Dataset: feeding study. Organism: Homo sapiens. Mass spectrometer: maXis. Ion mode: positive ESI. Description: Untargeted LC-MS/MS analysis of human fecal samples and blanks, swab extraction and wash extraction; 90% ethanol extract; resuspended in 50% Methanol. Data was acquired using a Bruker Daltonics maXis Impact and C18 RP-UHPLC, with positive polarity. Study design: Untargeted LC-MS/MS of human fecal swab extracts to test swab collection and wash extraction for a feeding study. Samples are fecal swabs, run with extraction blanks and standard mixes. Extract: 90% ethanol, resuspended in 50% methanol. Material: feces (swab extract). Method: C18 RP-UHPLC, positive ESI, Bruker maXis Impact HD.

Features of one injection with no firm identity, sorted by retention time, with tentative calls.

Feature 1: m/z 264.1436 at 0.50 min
84.080:0.09 [C5H10N+],107.048:0.30 [C7H7O+],109.064:0.08 [C7H9O+],111.055:0.32,122.071:0.14 [C8H10O+•],123.080:0.09,128.107:0.08 [C7H14NO+],131.057:0.32,140.108:0.09,141.089:0.07 [C8H13O2+],147.089:0.07,157.061:0.34,158.084:0.08,160.087:0.10,182.118:0.23 [C10H16NO2+ (CH6O4 lost)],190.084:0.08,200.128:1.00 [C10H18NO3+ (CH2O2 + H2O lost)],201.130:0.09,205.100:0.08,218.134:0.07,228.122:0.28 [C11H18NO4+ (2 H2O lost)],246.132:0.11 [C11H20NO5+ (H2O lost)]
Call: Ion formula probably C11H22NO6+. Estimated probability 0.52.

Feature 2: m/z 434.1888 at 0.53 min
72.081:0.06 [C4H10N+],110.069:0.07,127.087:0.15 [C6H11N2O+],159.057:0.06 [C6H11N2OS+],160.077:0.12,169.096:0.50 [C8H13N2O2+],170.099:0.14,173.165:0.29 [C9H21N2O+],191.121:0.06 [C8H19N2OS+],201.067:0.35,203.081:0.08 [C11H11N2O2+],240.170:0.14 [C12H22N3O2+],257.196:0.11 [C12H25N4O2+],266.097:0.08 [C9H20N3O2S2+],272.151:0.07,306.132:0.12,323.158:0.27,392.179:0.14 [C15H30N5O3S2+ (C2H2O lost)],393.179:0.07,395.177:0.06 [C15H31N4O4S2+ (C2HN lost)],416.179:0.13 [C17H30N5O3S2+ (H2O lost)],434.188:1.00 [C17H32N5O4S2+ precursor]
Call: Ion C17H32N5O4S2+, likely [M+H]+ of C17H31N5O4S2; structure open. This scan alone may not settle the call. Estimated probability 0.72.

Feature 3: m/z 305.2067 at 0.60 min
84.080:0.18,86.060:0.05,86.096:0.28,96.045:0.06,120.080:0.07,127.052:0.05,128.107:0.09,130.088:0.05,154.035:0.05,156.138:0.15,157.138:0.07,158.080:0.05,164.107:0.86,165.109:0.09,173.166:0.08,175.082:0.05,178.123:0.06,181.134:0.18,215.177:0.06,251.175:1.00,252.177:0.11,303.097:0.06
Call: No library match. Ranked ion formulas (unconfirmed): C14H29N2O5+ (65% of fragment height). Neutral losses: 3 H2O to 251.175. Low-mass fragments fit 128.107 C7H14NO+, 96.045 C5H6NO+, 86.096 C5H12N+, 86.060 C4H8NO+, 84.080 C5H10N+.

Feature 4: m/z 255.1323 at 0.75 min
84.080:0.18 [C5H10N+],94.065:0.08 [C6H8N+],95.084:0.08 [C7H11+],120.080:0.11 [C8H10N+],122.093:0.06,124.076:0.07 [C7H10NO+],130.065:0.06 [C9H8N+],131.080:0.06 [C5H11N2O2+],133.088:0.13 [C9H11N+•],134.097:0.10 [C9H12N+],137.097:0.07,143.073:0.06,146.095:0.10 [C10H12N+],148.112:1.00 [C10H14N+],149.116:0.12,158.096:0.14 [C11H12N+ (CH7NO4 lost)],163.122:0.07 [C10H15N2+ (C2H4O4 lost)],164.107:0.18 [C10H14NO+ (C2H5NO3 lost)],166.086:0.10 [C9H12NO2+ (C3H7NO2 lost)],175.122:0.30 [C11H15N2+ (CH4O4 lost)],182.116:0.08 [C10H16NO2+ (C2H3NO2 lost)],191.118:0.10 [C11H15N2O+ (CH2O2 + H2O lost)]
Call: Ion C12H19N2O4+, likely [M+H]+ of C12H18N2O4; structure open. Estimated probability 0.84.
Chance of each structure for C12H18N2O4 [M+H]+: 0.30 pyrraline, NC(CCCCn1c(C=O)ccc1CO)C(=O)O | 0.70 something else

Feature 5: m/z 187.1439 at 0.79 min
74.953:0.05,81.068:0.06,85.064:0.06 [C5H9O+],86.096:1.00 [C5H12N+],87.098:0.09,97.970:0.04,98.060:0.06 [C5H8NO+ (C4H11NO lost)],100.932:0.06,118.942:0.07,123.080:0.09,128.106:0.42 [C7H14NO+ (C2H5NO lost)],128.937:0.04,129.109:0.05,140.068:0.09,145.135:0.28,146.141:0.05,162.057:0.04
Call: [M+H]+ of C9H18N2O2: N-(5-acetamidopentyl)acetamide, CC(=O)NCCCCCNC(C)=O. Likely class: Carboxylic acids and derivatives. This scan alone may not settle the call. Estimated probability 0.93.
Chance of each structure for C9H18N2O2 [M+H]+: 0.93 N-(5-acetamidopentyl)acetamide, CC(=O)NCCCCCNC(C)=O | 0.07 something else

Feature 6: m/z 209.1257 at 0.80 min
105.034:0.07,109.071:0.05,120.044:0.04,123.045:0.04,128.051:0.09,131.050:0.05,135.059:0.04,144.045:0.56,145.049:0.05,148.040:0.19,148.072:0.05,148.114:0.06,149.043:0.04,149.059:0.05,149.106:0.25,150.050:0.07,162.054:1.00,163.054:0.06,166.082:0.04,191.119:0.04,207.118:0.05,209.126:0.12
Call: The ion is C9H18N2NaO2+. Another ion of the same compound would help confirm this. Some main peaks are unassigned, so the spectrum may be mixed.

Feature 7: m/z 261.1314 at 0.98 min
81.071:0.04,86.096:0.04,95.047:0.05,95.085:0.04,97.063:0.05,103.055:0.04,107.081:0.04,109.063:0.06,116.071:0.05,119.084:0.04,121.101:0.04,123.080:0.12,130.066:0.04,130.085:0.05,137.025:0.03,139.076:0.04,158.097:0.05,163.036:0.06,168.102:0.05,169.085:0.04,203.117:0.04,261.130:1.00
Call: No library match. Formula: undetermined. Low-mass fragments fit 168.102 C9H14NO2+, 121.101 C9H13+, 116.071 C5H10NO2+, 95.085 C7H11+, 86.096 C5H12N+, 81.071 C6H9+.

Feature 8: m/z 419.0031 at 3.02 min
85.027:0.48 [C4H5O2+],97.028:0.22 [C5H5O2+],121.005:0.21,123.001:0.21,127.039:0.16 [C6H7O3+],145.005:0.27,147.000:0.13 [C9H4Cl+],163.015:0.34,165.013:0.20,177.007:0.14,182.996:0.35,198.993:0.18,200.990:0.59 [C6H7ClNaO4+],218.973:0.21,219.017:0.28,221.019:1.00,223.015:0.38 [C11H8ClO3+],236.983:0.20,237.029:0.16,238.985:1.00,240.980:0.42 [C11H7Cl2O2+],419.003:0.75 [C12H19Cl3NaO8+ precursor]
Call: [M+Na]+ of C12H19Cl3O8; probably Sucralose, OCC1OC(OC2(CCl)OC(CCl)C(O)C2O)C(O)C(O)C1Cl or a near isomer. Likely class: Organooxygen compounds. Estimated probability 0.87.
Chance of each structure for C12H19Cl3O8 [M+Na]+: 0.27 Sucralose, OCC1OC(OC2(CCl)OC(CCl)C(O)C2O)C(O)C(O)C1Cl | 0.18 OCC1OC(CCl)(OC2OC(CCl)C(Cl)C(O)C2O)C(O)C1O | 0.17 OC1C(CCl)OC(OC2(CCl)OC(CCl)C(O)C2O)C(O)C1O | 0.15 OCC1(OC2OC(CCl)C(Cl)C(O)C2O)OC(CCl)C(O)C1O | 0.08 CC1(OC2OC(CO)C(Cl)C(O)C2O)OC(C(Cl)Cl)C(O)C1O | 0.15 something else

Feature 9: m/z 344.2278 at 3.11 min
75.001:0.06,84.081:0.10,89.059:1.00 [C4H9O2+],97.064:0.08 [C6H9O+],105.033:0.15 [C7H5O+],109.065:0.05 [C7H9O+],116.070:0.09,133.085:0.84 [C6H13O3+],134.089:0.05,145.004:0.29,147.000:0.06,156.077:0.17,158.094:0.05,163.075:0.06 [C10H11O2+],177.108:0.14,209.095:0.05,221.134:0.07,245.030:0.06,281.085:0.06,284.118:0.05,327.199:0.16 [C14H31O8+ (NH3 lost)],328.129:0.05
Call: Likely heptaethylene glycol, OCCOCCOCCOCCOCCOCCOCCO (C14H30O8, [M+NH4]+). Likely class: Organooxygen compounds. Estimated probability 0.89.
Chance of each structure for C14H30O8 [M+NH4]+: 0.89 heptaethylene glycol, OCCOCCOCCOCCOCCOCCOCCO | 0.11 something else

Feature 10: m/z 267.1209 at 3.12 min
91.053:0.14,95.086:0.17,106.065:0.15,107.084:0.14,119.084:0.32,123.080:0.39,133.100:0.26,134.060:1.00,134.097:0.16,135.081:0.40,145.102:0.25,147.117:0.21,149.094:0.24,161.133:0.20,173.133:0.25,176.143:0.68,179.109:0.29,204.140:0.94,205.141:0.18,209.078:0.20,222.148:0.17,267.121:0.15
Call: Ion formula probably C14H19O5+. The call may need more than this one scan.

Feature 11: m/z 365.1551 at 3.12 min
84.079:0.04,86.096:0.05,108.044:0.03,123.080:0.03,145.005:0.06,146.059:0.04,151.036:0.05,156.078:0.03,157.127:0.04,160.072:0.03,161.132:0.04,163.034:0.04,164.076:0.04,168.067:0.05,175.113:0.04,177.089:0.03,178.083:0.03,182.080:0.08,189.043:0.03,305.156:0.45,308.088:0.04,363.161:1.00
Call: Ion formula probably C14H30KO8+. Another ion of the same compound would help confirm this. Some main peaks are unassigned, so the spectrum may be mixed.

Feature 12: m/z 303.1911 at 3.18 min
98.097:0.07,102.053:0.09,109.064:0.06 [C7H9O+],115.076:0.08 [C6H11O2+],119.085:0.16 [C9H11+],121.066:0.09,123.079:0.12,125.059:0.08 [C7H9O2+],131.085:0.11 [C10H11+],135.078:0.17,144.102:1.00 [C7H14NO2+],145.103:0.09,159.117:0.39 [C12H15+],160.117:0.06,163.112:0.11 [C11H15O+],173.134:0.09,175.110:0.17 [C12H15O+],183.114:0.07,191.143:0.06 [C13H19O+],201.126:0.10,205.125:0.07,219.138:0.12
Call: Ion formula probably C14H27N2O5+. This scan alone may not settle the call. Estimated probability 0.72.

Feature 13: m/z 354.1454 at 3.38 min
130.065:0.57 [C9H8N+],130.087:0.10 [C6H12NO2+],134.059:0.31 [C8H8NO+],136.072:0.17,150.055:1.00 [C8H8NO2+],151.058:0.12,152.070:0.91 [C8H10NO2+],153.071:0.10,159.090:0.23 [C10H11N2+],163.087:0.53 [C9H11N2O+],181.096:0.19 [C9H13N2O2+],207.075:0.14 [C10H11N2O3+],225.085:0.38 [C10H13N2O4+],249.098:0.22 [C13H15NO4+•],263.119:0.20,267.112:0.26 [C16H15N2O2+ (C3H5NO2 lost)],275.117:0.35 [C18H15N2O+ (CH5NO3 lost)],279.116:0.16,281.128:0.24 [C17H17N2O2+ (C2H3NO2 lost)],292.146:0.23 [C18H18N3O+ (CH2O3 lost)],293.129:0.18 [C18H17N2O2+ (CH3NO2 lost)],294.129:0.10
Call: Ion C19H20N3O4+, likely [M+H]+ of C19H19N3O4; structure open. Estimated probability 0.85.
Chance of each structure for C19H19N3O4 [M+H]+: 0.46 Cc1ncc(CO)c(C2NC(C(=O)O)Cc3c2[nH]c2ccccc32)c1O | 0.09 Cc1ncc(CO)c(C=NC(Cc2c[nH]c3ccccc23)C(=O)O)c1O | 0.03 O=C(O)C1=CC(=CC=NC(Cc2c[nH]c3ccccc23)C(=O)O)CCN1 | 0.42 something else

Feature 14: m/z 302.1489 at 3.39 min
72.081:0.05 [C4H10N+],84.081:0.06 [C5H10N+],109.063:0.06,110.067:0.05,116.068:0.07,118.048:0.05,121.066:0.05,125.059:0.07 [C7H9O2+],129.106:0.06,130.065:0.24 [C9H8N+],132.080:0.21 [C9H10N+],142.064:0.14 [C10H8N+],144.080:0.11 [C10H10N+],156.071:0.05,159.092:1.00 [C10H11N2+],160.093:0.10,162.113:0.07,165.070:0.06 [C13H9+],170.059:0.14 [C11H8NO+],227.103:0.06,255.097:0.07,285.125:0.06
Call: [M+H]+ of C16H19N3O3; probably trp-pro, NC(Cc1c[nH]c2ccccc12)C(=O)N1CCCC1C(=O)O or a near isomer. Estimated probability 0.77.
Chance of each structure for C16H19N3O3 [M+H]+: 0.77 trp-pro, NC(Cc1c[nH]c2ccccc12)C(=O)N1CCCC1C(=O)O | 0.23 something else

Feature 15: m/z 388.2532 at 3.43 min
84.081:0.10,89.059:1.00 [C4H9O2+],90.064:0.08,120.081:0.05,123.080:0.04,128.071:0.08,133.085:0.87 [C6H13O3+],134.087:0.05,135.092:0.05,136.074:0.04,147.115:0.04,163.084:0.03,175.121:0.05,177.112:0.19 [C8H17O4+],188.068:0.06,190.063:0.03,223.938:0.04,226.116:0.04,233.129:0.04,327.200:0.04 [C14H31O8+ (C2H7NO lost)],371.227:0.05 [C16H35O9+ (NH3 lost)],372.231:0.05
Call: Likely Octaethylene glycol, OCCOCCOCCOCCOCCOCCOCCOCCO (C16H34O9, [M+NH4]+). Likely class: Organooxygen compounds. This scan alone may not settle the call. Estimated probability 0.84.
Chance of each structure for C16H34O9 [M+NH4]+: 0.84 Octaethylene glycol, OCCOCCOCCOCCOCCOCCOCCOCCO | 0.16 something else

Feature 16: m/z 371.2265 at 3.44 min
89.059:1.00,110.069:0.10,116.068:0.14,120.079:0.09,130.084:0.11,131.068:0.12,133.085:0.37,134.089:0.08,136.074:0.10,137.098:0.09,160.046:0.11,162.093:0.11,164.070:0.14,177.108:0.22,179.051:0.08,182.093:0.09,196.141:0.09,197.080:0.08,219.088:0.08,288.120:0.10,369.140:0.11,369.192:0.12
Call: Ion formula probably C16H35O9+. This scan alone may not settle the call.

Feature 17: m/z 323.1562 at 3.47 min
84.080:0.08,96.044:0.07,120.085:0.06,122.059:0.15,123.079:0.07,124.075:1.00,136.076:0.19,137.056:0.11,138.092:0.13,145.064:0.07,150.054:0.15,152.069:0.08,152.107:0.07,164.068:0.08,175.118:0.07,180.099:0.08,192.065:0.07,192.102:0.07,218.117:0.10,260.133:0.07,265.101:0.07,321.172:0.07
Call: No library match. Formula: undetermined. Low-mass fragments fit 152.107 C9H14NO+, 138.092 C8H12NO+, 84.080 C5H10N+.

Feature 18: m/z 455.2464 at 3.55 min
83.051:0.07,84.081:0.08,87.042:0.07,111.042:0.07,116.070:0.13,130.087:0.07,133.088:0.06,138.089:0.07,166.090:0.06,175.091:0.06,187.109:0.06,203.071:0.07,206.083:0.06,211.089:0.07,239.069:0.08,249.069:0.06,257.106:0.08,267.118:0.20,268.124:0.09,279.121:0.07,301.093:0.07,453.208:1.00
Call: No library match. Formula: undetermined. Low-mass fragments fit 116.070 C5H10NO2+, 84.081 C5H10N+.

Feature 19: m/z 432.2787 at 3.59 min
84.080:0.04,86.096:0.04,87.043:0.12 [C4H7O2+],89.059:0.85 [C4H9O2+],90.064:0.06,95.048:0.04 [C6H7O+],103.040:0.04,107.049:0.15 [C7H7O+],123.043:0.08,131.069:0.04 [C6H11O3+],133.085:1.00 [C6H13O3+],134.089:0.04,155.069:0.12 [C8H11O3+],177.111:0.31 [C8H17O4+],183.063:0.23 [C9H11O4+],193.085:0.21 [C11H13O3+],194.089:0.03,221.135:0.03,239.147:0.05 [C10H23O6+],252.156:0.04,371.229:0.05 [C16H35O9+ (C2H7NO lost)],415.251:0.12 [C18H39O10+ (NH3 lost)]
Call: Likely Nonaethylene glycol, OCCOCCOCCOCCOCCOCCOCCOCCOCCO (C18H38O10, [M+NH4]+). Likely class: Organooxygen compounds. Estimated probability 0.83.
Chance of each structure for C18H38O10 [M+NH4]+: 0.83 Nonaethylene glycol, OCCOCCOCCOCCOCCOCCOCCOCCOCCO | 0.17 something else

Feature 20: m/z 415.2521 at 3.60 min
86.095:0.09,87.044:0.08 [C4H7O2+],89.059:1.00 [C4H9O2+],110.070:0.08,116.070:0.12,129.102:0.06,132.081:0.08,133.085:0.83 [C6H13O3+],134.094:0.07,136.073:0.07,137.059:0.08 [C8H9O2+],158.118:0.12,170.057:0.09,177.111:0.25 [C8H17O4+],216.097:0.08,218.110:0.07,269.138:0.07,276.122:0.07,290.137:0.20,298.155:0.09,412.273:0.07,413.224:0.07
Call: Likely Nonaethylene glycol, OCCOCCOCCOCCOCCOCCOCCOCCOCCO (C18H38O10, [M+H]+). Estimated probability 0.81.
Chance of each structure for C18H38O10 [M+H]+: 0.81 Nonaethylene glycol, OCCOCCOCCOCCOCCOCCOCCOCCOCCO | 0.19 something else

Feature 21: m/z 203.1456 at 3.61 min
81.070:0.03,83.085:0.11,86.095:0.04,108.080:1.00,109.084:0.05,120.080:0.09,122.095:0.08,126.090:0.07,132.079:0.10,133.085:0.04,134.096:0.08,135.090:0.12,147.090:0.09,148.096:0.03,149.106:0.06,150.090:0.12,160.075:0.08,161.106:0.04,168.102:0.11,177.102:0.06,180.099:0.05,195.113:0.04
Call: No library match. Formula: undetermined. Low-mass fragments fit 83.085 C6H11+.

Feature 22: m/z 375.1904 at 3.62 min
84.080:0.60 [C5H10N+],86.096:0.21 [C5H12N+],120.080:0.51 [C8H10N+],130.087:0.23 [C6H12NO2+],156.079:0.32 [C11H10N+],168.078:0.38 [C9H12O3+•],170.097:0.19,186.091:0.49 [C12H12NO+],210.128:0.23 [C15H16N+],222.126:0.28 [C16H16N+],224.142:0.56 [C16H18N+],234.127:0.24 [C17H16N+],240.137:0.18 [C16H18NO+],252.137:0.84 [C17H18NO+],270.148:0.28 [C17H20NO2+],285.158:0.43 [C17H21N2O2+ (C3H6O3 lost)],297.160:0.33 [C18H21N2O2+ (C2H6O3 lost)],312.157:0.48 [C19H22NO3+ (CH5NO2 lost)],313.159:0.27,315.169:1.00 [C18H23N2O3+ (C2H4O2 lost)],339.170:0.20 [C20H23N2O3+ (2 H2O lost)],375.190:0.31 [C20H27N2O5+ precursor]
Call: Ion C20H27N2O5+, likely [M+H]+ of C20H26N2O5; structure open. Estimated probability 0.89.
